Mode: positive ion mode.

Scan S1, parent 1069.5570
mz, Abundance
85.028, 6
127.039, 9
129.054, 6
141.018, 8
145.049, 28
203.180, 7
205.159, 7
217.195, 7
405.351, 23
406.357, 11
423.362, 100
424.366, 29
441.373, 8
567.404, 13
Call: [M+H]+ of C54H84O21; probably Soyasaponin bg, CC1=C(O)C(=O)CC(OC2CC(C)(C)CC3C4=CCC5C6(C)CCC(OC7OC(C(=O)O)C(O)C(O)C7OC7OC(CO)C(O)C(O)C7OC7OC(C)C(O)C(O)C7O)C(C)(CO)C6CCC5(C)C4(C)CCC23C)O1 or a near isomer. Retention time: 5.7 min.
Candidates for C54H84O21 [M+H]+, with the chance of each: Soyasaponin bg, CC1=C(O)C(=O)CC(OC2CC(C)(C)CC3C4=CCC5C6(C)CCC(OC7OC(C(=O)O)C(O)C(O)C7OC7OC(CO)C(O)C(O)C7OC7OC(C)C(O)C(O)C7O)C(C)(CO)C6CCC5(C)C4(C)CCC23C)O1, p=72%; not listed, p=28%
Peaks: 441.373 = C30H49O2+; 423.362 = C30H47O+; 405.351 = C30H45+; 217.195 = C16H25+; 205.159 = C14H21O+; 145.049 = C6H9O4+; 141.018 = C6H5O4+; 129.054 = C6H9O3+; 127.039 = C6H7O3+; 85.028 = C4H5O2+

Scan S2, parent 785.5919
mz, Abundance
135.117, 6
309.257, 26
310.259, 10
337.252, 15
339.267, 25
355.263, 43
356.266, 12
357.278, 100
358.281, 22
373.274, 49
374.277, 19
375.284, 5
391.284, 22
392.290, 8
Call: Best ion formula, uncertain: C48H81O8+. Retention time: 5.7 min.
Peaks: 391.284 = C24H39O4+; 373.274 = C24H37O3+; 357.278 = C24H37O2+; 355.263 = C24H35O2+; 339.267 = C24H35O+; 337.252 = C24H33O+; 309.257 = C23H33+; 135.117 = C10H15+

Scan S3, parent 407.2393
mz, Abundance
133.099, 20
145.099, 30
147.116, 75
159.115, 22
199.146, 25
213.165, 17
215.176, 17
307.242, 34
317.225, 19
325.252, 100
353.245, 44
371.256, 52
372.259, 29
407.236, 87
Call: Not annotated. Retention time: 5.8 min.

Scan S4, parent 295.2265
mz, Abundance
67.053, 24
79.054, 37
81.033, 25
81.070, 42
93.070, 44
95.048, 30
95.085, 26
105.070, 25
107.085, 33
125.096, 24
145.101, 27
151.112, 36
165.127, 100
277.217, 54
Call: C18H31O3+; most likely C18H30O3 as [M+H]+. No structure assigned. Retention time: 5.9 min.
Candidates for C18H30O3 [M+H]+, with the chance of each: 8-(5-hexylfuran-2-yl)octanoic acid, CCCCCCc1ccc(CCCCCCCC(=O)O)o1, p=30%; 8-(3-hexylfuran-2-yl)octanoic acid, CCCCCCc1ccoc1CCCCCCCC(=O)O, p=4%; not listed, p=66%
Peaks: 165.127 = C11H17O+; 151.112 = C10H15O+; 145.101 = C11H13+; 125.096 = C8H13O+; 107.085 = C8H11+; 105.070 = C8H9+; 95.085 = C7H11+; 95.048 = C6H7O+; 93.070 = C7H9+; 81.070 = C6H9+; 81.033 = C5H5O+; 79.054 = C6H7+; 67.053 = C5H7+

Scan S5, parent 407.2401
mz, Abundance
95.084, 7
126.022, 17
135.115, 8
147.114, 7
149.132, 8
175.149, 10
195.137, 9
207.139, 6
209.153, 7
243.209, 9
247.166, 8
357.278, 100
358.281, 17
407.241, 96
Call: Low-mass fragments fit 149.132 C11H17+. Retention time: 6.0 min.

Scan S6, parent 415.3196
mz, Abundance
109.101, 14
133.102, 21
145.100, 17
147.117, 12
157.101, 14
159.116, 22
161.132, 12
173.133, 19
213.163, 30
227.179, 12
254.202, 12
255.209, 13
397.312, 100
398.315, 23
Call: The ion is C27H43O3+. Class: Steroids and steroid derivatives. Retention time: 6.2 min.
Peaks: 254.202 = C19H26+•; 227.179 = C17H23+; 213.163 = C16H21+; 173.133 = C13H17+; 161.132 = C12H17+; 159.116 = C12H15+; 157.101 = C12H13+; 147.117 = C11H15+; 109.101 = C8H13+

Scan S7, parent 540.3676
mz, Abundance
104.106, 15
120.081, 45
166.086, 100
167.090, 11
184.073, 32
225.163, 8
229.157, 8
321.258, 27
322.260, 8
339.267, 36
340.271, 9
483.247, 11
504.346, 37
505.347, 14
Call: Mass differences fit 2 H2O to 504.346. Low-mass fragments fit 120.081 C8H10N+, 104.106 C5H14NO+. Retention time: 6.4 min.

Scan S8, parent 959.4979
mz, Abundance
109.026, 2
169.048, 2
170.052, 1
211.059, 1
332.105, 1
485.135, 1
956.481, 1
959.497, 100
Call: C49H76NaO17+; most likely C49H76O17 as [M+Na]+. No structure assigned. Class: Prenol lipids. Another ion of the same compound would help confirm this. Retention time: 6.7 min.
Peaks: 959.497 = precursor; 169.048 = C8H9O4+; 109.026 = C4H6NaO2+

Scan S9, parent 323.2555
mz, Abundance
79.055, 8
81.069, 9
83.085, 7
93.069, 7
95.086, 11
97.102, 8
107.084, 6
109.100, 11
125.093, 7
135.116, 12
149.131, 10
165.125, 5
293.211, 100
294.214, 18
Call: Best ion formula, uncertain: C18H36NaO3+. A better scan would help confirm this. Retention time: 7.3 min.

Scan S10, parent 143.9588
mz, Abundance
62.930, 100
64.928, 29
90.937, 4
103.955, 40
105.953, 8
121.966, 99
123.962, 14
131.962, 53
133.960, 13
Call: Likely inorganic or metal-containing ion. Retention time: 8.4 min.

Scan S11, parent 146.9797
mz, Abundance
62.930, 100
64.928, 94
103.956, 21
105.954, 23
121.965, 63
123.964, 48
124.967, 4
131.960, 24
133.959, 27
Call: Likely inorganic or metal-containing ion. Retention time: 8.6 min.

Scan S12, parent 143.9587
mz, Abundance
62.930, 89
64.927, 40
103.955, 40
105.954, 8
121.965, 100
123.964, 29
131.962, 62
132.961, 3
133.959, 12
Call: Likely inorganic or metal-containing ion. Retention time: 8.7 min.

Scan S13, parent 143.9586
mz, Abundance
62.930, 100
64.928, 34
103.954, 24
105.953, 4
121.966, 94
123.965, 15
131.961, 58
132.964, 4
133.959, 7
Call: Likely inorganic or metal-containing ion. Retention time: 8.7 min.

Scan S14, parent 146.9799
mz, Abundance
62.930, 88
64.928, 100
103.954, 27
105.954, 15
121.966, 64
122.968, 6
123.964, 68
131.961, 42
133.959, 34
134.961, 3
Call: Likely inorganic or metal-containing ion. Retention time: 9.1 min.

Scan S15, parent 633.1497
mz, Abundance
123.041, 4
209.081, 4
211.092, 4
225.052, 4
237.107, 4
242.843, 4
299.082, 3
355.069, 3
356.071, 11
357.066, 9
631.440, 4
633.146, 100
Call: Likely siloxane background ion. A better scan would help confirm this. Retention time: 9.1 min.

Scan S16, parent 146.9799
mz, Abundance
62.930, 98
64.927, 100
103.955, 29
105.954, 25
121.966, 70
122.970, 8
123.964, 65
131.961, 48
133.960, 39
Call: Likely inorganic or metal-containing ion. Retention time: 9.6 min.

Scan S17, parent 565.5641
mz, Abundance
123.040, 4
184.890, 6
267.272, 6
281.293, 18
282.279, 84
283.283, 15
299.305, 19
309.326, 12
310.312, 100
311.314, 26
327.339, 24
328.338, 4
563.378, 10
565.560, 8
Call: Best ion formula, uncertain: C36H73N2O2+. This spectrum alone may not be enough to confirm it. Retention time: 9.8 min.

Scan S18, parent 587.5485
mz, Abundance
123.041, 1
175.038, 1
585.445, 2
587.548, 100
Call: The ion is C36H72N2NaO2+. Another ion of the same compound would help confirm this. Retention time: 9.8 min.

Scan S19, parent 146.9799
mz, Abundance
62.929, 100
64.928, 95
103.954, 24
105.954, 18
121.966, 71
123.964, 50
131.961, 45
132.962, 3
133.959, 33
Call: Likely inorganic or metal-containing ion. Retention time: 10.2 min.

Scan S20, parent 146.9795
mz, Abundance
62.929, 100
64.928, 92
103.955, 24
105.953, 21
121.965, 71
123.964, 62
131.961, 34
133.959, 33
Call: Likely inorganic or metal-containing ion. Retention time: 10.7 min.

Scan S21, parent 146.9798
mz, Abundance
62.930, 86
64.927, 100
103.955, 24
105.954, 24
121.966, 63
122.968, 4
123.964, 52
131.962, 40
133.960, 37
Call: Likely inorganic or metal-containing ion. Retention time: 11.1 min.

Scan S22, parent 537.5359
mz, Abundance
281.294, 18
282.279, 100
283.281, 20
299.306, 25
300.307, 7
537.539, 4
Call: Ranked ion formulas (unconfirmed): C34H69N2O2+ (score 0.30, explains 45%). Retention time: 11.5 min.

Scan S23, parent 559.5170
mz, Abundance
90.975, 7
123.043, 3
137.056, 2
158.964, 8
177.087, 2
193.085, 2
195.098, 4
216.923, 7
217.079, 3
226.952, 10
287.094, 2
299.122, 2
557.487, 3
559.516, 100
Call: Likely inorganic or metal-containing ion. A better scan would help confirm this. Retention time: 11.6 min.

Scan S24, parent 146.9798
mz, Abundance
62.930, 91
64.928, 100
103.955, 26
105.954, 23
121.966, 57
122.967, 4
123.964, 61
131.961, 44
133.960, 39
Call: Likely inorganic or metal-containing ion. Retention time: 11.7 min.

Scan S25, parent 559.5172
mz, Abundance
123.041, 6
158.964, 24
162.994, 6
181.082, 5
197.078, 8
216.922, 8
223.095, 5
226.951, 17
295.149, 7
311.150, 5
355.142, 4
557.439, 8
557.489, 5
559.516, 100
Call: Likely inorganic or metal-containing ion. A better scan would help confirm this. Retention time: 11.8 min.

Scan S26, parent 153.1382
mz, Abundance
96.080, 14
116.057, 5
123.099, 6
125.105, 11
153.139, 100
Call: The ion is C9H17N2+. Retention time: 11.8 min.

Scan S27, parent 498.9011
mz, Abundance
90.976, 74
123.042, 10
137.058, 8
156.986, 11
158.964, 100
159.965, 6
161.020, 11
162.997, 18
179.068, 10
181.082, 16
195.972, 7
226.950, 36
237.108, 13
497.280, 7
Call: Likely salt cluster ion: C7H3O10F6Na6+. Retention time: 12.0 min.

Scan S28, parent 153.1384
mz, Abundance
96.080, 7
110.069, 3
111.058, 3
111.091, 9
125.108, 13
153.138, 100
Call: The ion is C9H17N2+. Class: Azepanes. A better scan would help confirm this. Retention time: 12.1 min.
Peaks: 153.138 = precursor; 125.108 = C7H13N2+; 111.091 = C6H11N2+; 96.080 = C6H10N+

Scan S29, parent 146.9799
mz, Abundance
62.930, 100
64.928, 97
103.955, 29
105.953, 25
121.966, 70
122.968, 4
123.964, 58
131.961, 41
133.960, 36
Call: Likely inorganic or metal-containing ion. Retention time: 12.1 min.

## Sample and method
Organism or sample type: Acinonyx jubatus
Acquired on: maXis
Study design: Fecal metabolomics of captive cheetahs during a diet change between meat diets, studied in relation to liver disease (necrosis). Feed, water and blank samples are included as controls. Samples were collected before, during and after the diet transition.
Sample: material: feces; method: C18 positive ESI maXis; treatment: original diet (Special Beef); health: healthy
Study: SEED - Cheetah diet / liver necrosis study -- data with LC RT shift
